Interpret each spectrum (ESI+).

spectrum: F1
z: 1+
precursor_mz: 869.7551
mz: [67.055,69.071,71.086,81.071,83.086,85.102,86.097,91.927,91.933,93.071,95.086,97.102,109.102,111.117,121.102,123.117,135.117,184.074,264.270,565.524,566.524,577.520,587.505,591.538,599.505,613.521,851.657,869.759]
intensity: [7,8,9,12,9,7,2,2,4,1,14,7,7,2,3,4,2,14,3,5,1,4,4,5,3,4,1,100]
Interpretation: Fragments with one fitting formula: 123.117 C9H15+, 121.102 C9H13+, 111.117 C8H15+, 109.102 C8H13+, 97.102 C7H13+, 95.086 C7H11+, 93.071 C7H9+, 86.097 C5H12N+, 85.102 C6H13+, 83.086 C6H11+, 81.071 C6H9+, 71.086 C5H11+, 69.071 C5H9+, 67.055 C5H7+. No formula scored well. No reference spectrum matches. Retention time: 1013 s.

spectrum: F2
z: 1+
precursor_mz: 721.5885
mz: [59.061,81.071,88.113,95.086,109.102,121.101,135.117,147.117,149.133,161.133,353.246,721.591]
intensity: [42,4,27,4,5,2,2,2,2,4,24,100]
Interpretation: Ion formula probably C49H78NaO2+. Retention time: 1014 s.

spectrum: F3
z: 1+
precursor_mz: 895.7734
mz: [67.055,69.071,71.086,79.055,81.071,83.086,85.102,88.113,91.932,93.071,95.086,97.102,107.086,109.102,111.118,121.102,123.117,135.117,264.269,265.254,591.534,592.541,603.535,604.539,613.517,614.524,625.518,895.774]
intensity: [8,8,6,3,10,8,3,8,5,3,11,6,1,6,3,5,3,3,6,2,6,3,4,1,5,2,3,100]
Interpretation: Ion formula probably C56H104NaO6+. Retention time: 1014 s.
Peak assignments: 67.055: C5H7+; 69.071: C5H9+; 71.086: C5H11+; 79.055: C6H7+; 81.071: C6H9+; 83.086: C6H11+; 85.102: C6H13+; 93.071: C7H9+; 95.086: C7H11+; 97.102: C7H13+; 107.086: C8H11+; 109.102: C8H13+; 111.118: C8H15+; 121.102: C9H13+; 123.117: C9H15+; 135.117: C10H15+; 613.517: C38H70NaO4+; 625.518: C39H70NaO4+; 895.774: C56H104NaO6+ precursor

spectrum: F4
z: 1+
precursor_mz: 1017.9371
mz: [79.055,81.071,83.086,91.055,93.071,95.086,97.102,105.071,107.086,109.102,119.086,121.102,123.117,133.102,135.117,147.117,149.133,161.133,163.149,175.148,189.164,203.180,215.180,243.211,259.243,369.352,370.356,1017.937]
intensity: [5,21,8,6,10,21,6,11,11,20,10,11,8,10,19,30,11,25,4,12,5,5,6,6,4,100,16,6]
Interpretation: Fragments with one fitting formula: 149.133 C11H17+, 147.117 C11H15+, 135.117 C10H15+, 133.102 C10H13+, 123.117 C9H15+, 121.102 C9H13+, 119.086 C9H11+, 109.102 C8H13+, 107.086 C8H11+, 105.071 C8H9+, 97.102 C7H13+, 95.086 C7H11+, 93.071 C7H9+, 91.055 C7H7+, 83.086 C6H11+, 81.071 C6H9+, 79.055 C6H7+. No formula scored well. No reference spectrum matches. Retention time: 1014 s.

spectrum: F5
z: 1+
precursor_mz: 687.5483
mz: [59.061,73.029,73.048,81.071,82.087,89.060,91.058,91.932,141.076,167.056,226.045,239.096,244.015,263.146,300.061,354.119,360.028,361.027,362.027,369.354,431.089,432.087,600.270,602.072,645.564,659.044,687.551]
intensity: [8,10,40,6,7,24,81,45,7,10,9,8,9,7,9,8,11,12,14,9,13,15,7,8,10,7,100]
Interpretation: Ion formula probably C45H76KO2+. Another ion of the same compound would help confirm this. Some main peaks are unassigned, so the spectrum may be mixed. Retention time: 1015 s.

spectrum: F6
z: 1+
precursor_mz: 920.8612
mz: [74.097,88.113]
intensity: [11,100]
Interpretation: Ion formula probably C58H114NO6+. Retention time: 1015 s.

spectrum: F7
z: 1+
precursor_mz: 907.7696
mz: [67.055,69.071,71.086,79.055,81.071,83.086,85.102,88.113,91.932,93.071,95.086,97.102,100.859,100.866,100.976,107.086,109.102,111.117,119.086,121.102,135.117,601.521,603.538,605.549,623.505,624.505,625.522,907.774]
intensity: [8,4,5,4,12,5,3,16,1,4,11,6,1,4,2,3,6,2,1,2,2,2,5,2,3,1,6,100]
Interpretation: Composition C57H104NaO6+; not identified further. Retention time: 1016 s.
Peak assignments: 67.055: C5H7+; 69.071: C5H9+; 71.086: C5H11+; 79.055: C6H7+; 81.071: C6H9+; 83.086: C6H11+; 85.102: C6H13+; 93.071: C7H9+; 95.086: C7H11+; 97.102: C7H13+; 107.086: C8H11+; 109.102: C8H13+; 111.117: C8H15+; 119.086: C9H11+; 121.102: C9H13+; 135.117: C10H15+; 605.549: C37H74NaO4+; 623.505: C39H68NaO4+; 907.774: C57H104NaO6+ precursor

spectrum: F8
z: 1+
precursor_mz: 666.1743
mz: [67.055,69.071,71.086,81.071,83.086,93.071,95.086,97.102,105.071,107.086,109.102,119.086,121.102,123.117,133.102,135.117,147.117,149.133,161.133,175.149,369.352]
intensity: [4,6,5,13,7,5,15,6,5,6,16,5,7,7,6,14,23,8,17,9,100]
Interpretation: Fragments with one fitting formula: 135.117 C10H15+, 133.102 C10H13+, 123.117 C9H15+, 121.102 C9H13+, 109.102 C8H13+, 107.086 C8H11+, 105.071 C8H9+, 97.102 C7H13+, 95.086 C7H11+, 83.086 C6H11+, 81.071 C6H9+, 71.086 C5H11+, 69.071 C5H9+. No formula scored well. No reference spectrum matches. Retention time: 1016 s.

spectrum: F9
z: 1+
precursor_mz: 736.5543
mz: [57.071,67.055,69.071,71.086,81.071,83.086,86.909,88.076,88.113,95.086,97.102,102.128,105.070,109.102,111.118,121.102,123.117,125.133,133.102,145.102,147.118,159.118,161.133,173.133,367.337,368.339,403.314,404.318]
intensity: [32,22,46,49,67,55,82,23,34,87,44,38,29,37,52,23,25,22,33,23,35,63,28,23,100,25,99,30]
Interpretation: Fragments with one fitting formula: 159.118 C12H15+, 147.118 C11H15+, 145.102 C11H13+, 133.102 C10H13+, 125.133 C9H17+, 123.117 C9H15+, 121.102 C9H13+, 111.118 C8H15+, 109.102 C8H13+, 105.070 C8H9+, 102.128 C6H16N+, 97.102 C7H13+, 95.086 C7H11+, 88.113 C5H14N+, 88.076 C4H10NO+, 83.086 C6H11+, 81.071 C6H9+, 71.086 C5H11+, 69.071 C5H9+, 67.055 C5H7+, 57.071 C4H9+. Tentative formulas, best first: C39H79NO9P+, score 0.13. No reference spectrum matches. Retention time: 1018 s.

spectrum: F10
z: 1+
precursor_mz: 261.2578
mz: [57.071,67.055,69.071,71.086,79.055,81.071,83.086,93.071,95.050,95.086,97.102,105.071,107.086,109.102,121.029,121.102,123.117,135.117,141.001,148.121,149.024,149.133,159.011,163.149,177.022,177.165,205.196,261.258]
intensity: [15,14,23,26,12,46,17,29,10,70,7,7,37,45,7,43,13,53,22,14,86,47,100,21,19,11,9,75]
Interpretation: Ion formula probably C19H33+. Retention time: 1018 s.
Peak assignments: 57.071: C4H9+; 67.055: C5H7+; 69.071: C5H9+; 71.086: C5H11+; 79.055: C6H7+; 81.071: C6H9+; 83.086: C6H11+; 93.071: C7H9+; 95.086: C7H11+; 97.102: C7H13+; 105.071: C8H9+; 107.086: C8H11+; 109.102: C8H13+; 121.102: C9H13+; 123.117: C9H15+; 135.117: C10H15+; 149.133: C11H17+; 163.149: C12H19+; 177.165: C13H21+; 205.196: C15H25+; 261.258: C19H33+ precursor

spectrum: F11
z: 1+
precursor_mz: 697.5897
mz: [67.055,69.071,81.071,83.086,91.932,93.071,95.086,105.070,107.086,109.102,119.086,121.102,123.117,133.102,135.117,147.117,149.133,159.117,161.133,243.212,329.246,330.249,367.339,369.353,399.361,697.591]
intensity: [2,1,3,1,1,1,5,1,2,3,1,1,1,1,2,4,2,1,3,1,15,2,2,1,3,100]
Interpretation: C47H78NaO2+; most likely C47H78O2 as [M+Na]+. No structure assigned. Likely class: Steroids and steroid derivatives. Retention time: 1019 s.
Peak assignments: 67.055: C5H7+; 69.071: C5H9+; 81.071: C6H9+; 83.086: C6H11+; 93.071: C7H9+; 95.086: C7H11+; 105.070: C8H9+; 107.086: C8H11+; 109.102: C8H13+; 119.086: C9H11+; 121.102: C9H13+; 123.117: C9H15+; 133.102: C10H13+; 135.117: C10H15+; 147.117: C11H15+; 149.133: C11H17+; 159.117: C12H15+; 161.133: C12H17+; 243.212: C18H27+; 329.246: C20H34NaO2+; 367.339: C27H43+; 399.361: C26H48NaO+; 697.591: C47H78NaO2+ precursor

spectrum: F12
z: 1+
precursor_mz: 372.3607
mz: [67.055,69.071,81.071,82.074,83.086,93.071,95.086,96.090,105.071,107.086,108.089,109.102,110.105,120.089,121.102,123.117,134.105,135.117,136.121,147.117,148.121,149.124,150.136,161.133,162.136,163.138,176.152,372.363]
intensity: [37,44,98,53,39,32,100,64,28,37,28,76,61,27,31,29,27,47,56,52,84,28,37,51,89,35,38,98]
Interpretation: Fragments with one fitting formula: 161.133 C12H17+, 147.117 C11H15+, 135.117 C10H15+, 123.117 C9H15+, 121.102 C9H13+, 109.102 C8H13+, 107.086 C8H11+, 105.071 C8H9+, 95.086 C7H11+, 93.071 C7H9+, 83.086 C6H11+, 81.071 C6H9+, 69.071 C5H9+, 67.055 C5H7+. No formula scored well. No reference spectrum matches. Retention time: 1019 s.

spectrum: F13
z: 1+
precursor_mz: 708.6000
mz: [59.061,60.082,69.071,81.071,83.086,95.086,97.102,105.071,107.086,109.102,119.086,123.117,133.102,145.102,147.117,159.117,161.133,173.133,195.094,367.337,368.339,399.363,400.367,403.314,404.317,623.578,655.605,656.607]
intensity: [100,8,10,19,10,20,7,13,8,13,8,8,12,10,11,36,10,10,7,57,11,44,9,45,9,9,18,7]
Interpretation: Ion formula probably C44H83ClNO3+. Retention time: 1020 s.
Peak assignments: 69.071: C5H9+; 81.071: C6H9+; 83.086: C6H11+; 95.086: C7H11+; 97.102: C7H13+; 105.071: C8H9+; 107.086: C8H11+; 109.102: C8H13+; 119.086: C9H11+; 123.117: C9H15+; 133.102: C10H13+; 145.102: C11H13+; 147.117: C11H15+; 159.117: C12H15+; 161.133: C12H17+; 173.133: C13H17+; 195.094: C12H16Cl+; 367.337: C27H43+

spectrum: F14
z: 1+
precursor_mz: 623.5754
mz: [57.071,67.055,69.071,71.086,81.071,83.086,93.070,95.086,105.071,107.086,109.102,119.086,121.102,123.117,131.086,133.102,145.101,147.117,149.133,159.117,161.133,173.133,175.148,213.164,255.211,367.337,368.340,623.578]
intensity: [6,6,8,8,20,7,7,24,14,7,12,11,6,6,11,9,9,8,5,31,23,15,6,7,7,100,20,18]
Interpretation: Ion formula probably C43H75O2+. Likely class: Steroids and steroid derivatives. Retention time: 1021 s.
Possible structures (probability): CCCCCCCCCCCCCCCC(=O)OC1CCC2(C)C(=CC=C3C2CCC2(C)C3CCC2C(C)CCCC(C)C)C1 as [M+H]+ (0.17); CCCCCCCCCCCCCCCC(=O)OC1CCC2(C)C3CCC4(C)C(C(C)CCCC(C)C)CCC4C3CC3OC32C1 as [M+H-H2O]+ (0.04); none of these (0.79)
Peak assignments: 57.071: C4H9+; 67.055: C5H7+; 69.071: C5H9+; 71.086: C5H11+; 81.071: C6H9+; 83.086: C6H11+; 93.070: C7H9+; 95.086: C7H11+; 105.071: C8H9+; 107.086: C8H11+; 109.102: C8H13+; 119.086: C9H11+; 121.102: C9H13+; 123.117: C9H15+; 131.086: C10H11+; 133.102: C10H13+; 145.101: C11H13+; 147.117: C11H15+; 149.133: C11H17+; 159.117: C12H15+; 161.133: C12H17+; 173.133: C13H17+; 175.148: C13H19+; 213.164: C16H21+; 255.211: C19H27+; 367.337: C27H43+; 623.578: C43H75O2+ precursor

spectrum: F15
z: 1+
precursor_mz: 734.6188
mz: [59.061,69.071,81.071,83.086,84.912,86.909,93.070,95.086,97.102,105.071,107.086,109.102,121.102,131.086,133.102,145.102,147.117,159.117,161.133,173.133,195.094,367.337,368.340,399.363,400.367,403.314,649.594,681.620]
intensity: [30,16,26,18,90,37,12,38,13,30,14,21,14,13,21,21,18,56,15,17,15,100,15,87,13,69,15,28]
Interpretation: Fragments with one fitting formula: 159.117 C12H15+, 147.117 C11H15+, 145.102 C11H13+, 133.102 C10H13+, 131.086 C10H11+, 121.102 C9H13+, 109.102 C8H13+, 107.086 C8H11+, 105.071 C8H9+, 97.102 C7H13+, 95.086 C7H11+, 93.070 C7H9+, 83.086 C6H11+, 81.071 C6H9+, 69.071 C5H9+, 59.061 C2H7N2+. No formula scored well. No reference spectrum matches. Retention time: 1021 s.

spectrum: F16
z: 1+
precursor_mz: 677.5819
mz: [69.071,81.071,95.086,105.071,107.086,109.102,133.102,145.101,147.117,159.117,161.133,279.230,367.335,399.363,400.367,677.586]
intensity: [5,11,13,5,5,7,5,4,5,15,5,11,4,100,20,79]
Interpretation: Ion formula probably C44H78NaO3+. Retention time: 1021 s.
Peak assignments: 69.071: C5H9+; 81.071: C6H9+; 95.086: C7H11+; 105.071: C8H9+; 107.086: C8H11+; 109.102: C8H13+; 133.102: C10H13+; 145.101: C11H13+; 147.117: C11H15+; 159.117: C12H15+; 161.133: C12H17+; 279.230: C16H32NaO2+; 677.586: C44H78NaO3+ precursor

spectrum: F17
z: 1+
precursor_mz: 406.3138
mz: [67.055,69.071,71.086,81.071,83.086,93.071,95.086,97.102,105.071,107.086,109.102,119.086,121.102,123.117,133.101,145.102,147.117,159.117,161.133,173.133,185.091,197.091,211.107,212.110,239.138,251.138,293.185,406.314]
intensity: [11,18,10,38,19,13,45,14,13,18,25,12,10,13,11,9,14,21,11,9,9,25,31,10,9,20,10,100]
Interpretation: Fragments with one fitting formula: 161.133 C12H17+, 147.117 C11H15+, 145.102 C11H13+, 133.101 C10H13+, 123.117 C9H15+, 121.102 C9H13+, 119.086 C9H11+, 109.102 C8H13+, 107.086 C8H11+, 105.071 C8H9+, 97.102 C7H13+, 95.086 C7H11+, 93.071 C7H9+, 83.086 C6H11+, 81.071 C6H9+, 71.086 C5H11+, 69.071 C5H9+, 67.055 C5H7+. Tentative formulas, best first: C21H44NO6+, score 0.24. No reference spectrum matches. Retention time: 1022 s.

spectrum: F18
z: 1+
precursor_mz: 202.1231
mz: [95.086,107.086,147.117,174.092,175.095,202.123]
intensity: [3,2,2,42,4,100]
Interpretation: C13H16NO+; most likely C13H15NO as [M+H]+. No structure assigned. Retention time: 1023 s.
Possible structures for C13H15NO [M+H]+ (probability): 6-ethoxy-2,4-dimethylquinoline, CCOc1ccc2nc(C)cc(C)c2c1 (0.45); none of these (0.55)
Peak assignments: 95.086: C7H11+; 107.086: C8H11+; 147.117: C11H15+; 174.092: C11H12NO+; 202.123: C13H16NO+ precursor

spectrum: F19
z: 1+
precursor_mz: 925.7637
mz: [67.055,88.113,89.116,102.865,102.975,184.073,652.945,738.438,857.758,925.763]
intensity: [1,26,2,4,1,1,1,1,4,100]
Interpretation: Composition C57H106KO6+; not identified further. Another ion of the same compound would help confirm this. Retention time: 1023 s.

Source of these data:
Species: Homo sapiens
Acquired on: Q-Exactive
Preparation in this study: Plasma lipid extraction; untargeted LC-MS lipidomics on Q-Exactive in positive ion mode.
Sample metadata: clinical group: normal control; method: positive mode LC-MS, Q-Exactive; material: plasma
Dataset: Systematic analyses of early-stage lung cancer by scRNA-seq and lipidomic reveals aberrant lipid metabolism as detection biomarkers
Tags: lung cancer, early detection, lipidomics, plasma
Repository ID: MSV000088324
